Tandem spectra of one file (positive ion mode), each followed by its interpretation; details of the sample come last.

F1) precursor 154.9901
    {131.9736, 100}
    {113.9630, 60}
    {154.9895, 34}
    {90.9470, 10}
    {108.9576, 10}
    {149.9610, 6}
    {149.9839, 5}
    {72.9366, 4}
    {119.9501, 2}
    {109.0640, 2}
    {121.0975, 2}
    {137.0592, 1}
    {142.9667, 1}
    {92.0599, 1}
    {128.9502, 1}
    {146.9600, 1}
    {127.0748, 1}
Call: Reads as inorganic or metal-containing ion. (p = 0.80). Observed at 14.2 min.

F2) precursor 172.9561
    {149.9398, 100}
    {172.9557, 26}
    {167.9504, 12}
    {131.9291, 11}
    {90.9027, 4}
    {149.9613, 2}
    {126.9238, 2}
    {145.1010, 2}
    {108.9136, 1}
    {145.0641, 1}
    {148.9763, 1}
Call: Reads as inorganic or metal-containing ion. (p = 0.80). Observed at 14.2 min.

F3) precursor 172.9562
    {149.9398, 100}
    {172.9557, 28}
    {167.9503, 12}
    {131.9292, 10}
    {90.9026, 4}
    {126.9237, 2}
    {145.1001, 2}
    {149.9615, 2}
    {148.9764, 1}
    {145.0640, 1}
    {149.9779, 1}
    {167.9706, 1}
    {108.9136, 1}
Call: Reads as inorganic or metal-containing ion. (p = 0.80). Observed at 14.3 min.

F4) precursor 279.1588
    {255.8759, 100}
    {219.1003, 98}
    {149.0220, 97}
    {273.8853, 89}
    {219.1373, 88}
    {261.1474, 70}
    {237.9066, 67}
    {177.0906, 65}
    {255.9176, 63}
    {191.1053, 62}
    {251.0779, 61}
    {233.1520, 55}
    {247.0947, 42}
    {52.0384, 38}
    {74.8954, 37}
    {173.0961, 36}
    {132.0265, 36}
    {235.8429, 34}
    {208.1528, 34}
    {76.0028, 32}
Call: Ion C16H23O4+, likely [M+H]+ of C16H22O4; structure open. Observed at 14.3 min.

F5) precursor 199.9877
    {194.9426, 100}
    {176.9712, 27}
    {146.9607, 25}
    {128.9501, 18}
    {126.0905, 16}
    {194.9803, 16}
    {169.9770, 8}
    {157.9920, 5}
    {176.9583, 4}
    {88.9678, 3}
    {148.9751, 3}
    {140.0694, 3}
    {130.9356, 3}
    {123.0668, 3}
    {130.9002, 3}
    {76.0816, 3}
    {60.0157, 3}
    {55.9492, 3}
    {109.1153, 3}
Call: Reads as inorganic or metal-containing ion. (p = 0.80). Observed at 14.3 min.

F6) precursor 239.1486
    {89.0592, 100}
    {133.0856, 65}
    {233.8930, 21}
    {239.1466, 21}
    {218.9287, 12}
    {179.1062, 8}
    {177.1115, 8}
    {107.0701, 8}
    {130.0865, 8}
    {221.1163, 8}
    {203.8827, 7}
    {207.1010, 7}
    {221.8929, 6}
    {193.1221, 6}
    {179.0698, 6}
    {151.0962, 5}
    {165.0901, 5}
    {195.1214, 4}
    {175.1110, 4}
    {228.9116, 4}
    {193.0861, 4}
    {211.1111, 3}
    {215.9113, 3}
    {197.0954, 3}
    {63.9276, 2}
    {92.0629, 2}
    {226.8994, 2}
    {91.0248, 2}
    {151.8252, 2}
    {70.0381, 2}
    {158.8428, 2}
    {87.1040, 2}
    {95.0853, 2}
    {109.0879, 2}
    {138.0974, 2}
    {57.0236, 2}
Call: [M+H]+ of C10H22O6, probably pentaethylene glycol, OCCOCCOCCOCCOCCO. Likely class: Organooxygen compounds. (p = 0.78). Observed at 14.3 min.
Peak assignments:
  m/z 89.0592 C4H9O2+
  m/z 107.0701 C4H11O3+
  m/z 133.0856 C6H13O3+
  m/z 151.0962 C6H15O4+ loss of C4H8O2
  m/z 177.1115 C8H17O4+ loss of C2H6O2
  m/z 195.1214 C8H19O5+ loss of C2H4O
  m/z 239.1466 precursor
Possible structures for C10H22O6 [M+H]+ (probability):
  pentaethylene glycol, OCCOCCOCCOCCOCCO, p=0.78
  other, p=0.22

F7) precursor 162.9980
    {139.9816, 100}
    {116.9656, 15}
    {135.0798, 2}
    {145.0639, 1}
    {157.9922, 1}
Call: Reads as inorganic or metal-containing ion. A better scan would help confirm this. (p = 0.75). Observed at 14.3 min.

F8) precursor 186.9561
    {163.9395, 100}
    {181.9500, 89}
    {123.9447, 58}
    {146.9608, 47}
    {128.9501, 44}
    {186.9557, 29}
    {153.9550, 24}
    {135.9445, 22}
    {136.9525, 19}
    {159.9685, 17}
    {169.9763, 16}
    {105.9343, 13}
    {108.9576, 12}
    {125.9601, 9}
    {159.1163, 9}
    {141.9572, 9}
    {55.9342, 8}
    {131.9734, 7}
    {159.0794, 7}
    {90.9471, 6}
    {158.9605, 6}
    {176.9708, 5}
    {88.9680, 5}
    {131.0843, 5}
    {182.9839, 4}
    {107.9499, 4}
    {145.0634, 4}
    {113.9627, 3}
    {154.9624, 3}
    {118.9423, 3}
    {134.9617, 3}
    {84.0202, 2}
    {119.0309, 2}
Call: Reads as inorganic or metal-containing ion. (p = 0.80). Observed at 14.3 min.

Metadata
Source given for the study: environmental samples
Instrument: LTQ Orbitrap Elite
Study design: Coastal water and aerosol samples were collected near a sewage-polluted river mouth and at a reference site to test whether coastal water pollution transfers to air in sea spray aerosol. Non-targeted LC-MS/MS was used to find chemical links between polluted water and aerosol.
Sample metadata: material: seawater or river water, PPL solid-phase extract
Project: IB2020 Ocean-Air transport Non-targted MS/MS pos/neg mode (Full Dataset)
